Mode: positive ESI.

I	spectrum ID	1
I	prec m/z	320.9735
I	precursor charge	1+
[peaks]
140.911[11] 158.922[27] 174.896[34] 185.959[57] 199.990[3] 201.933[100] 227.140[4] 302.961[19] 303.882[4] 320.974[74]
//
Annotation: Reads as inorganic or metal-containing ion. It comes off at 16 s.

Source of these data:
Organism or sample type: Mus musculus
Acquired on: Q Exactive
Preparation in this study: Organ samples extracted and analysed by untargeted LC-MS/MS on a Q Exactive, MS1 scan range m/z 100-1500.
This injection: sex: female
Study: ABX 3D Mouse Plates 22-28
Tags: 3DMouse
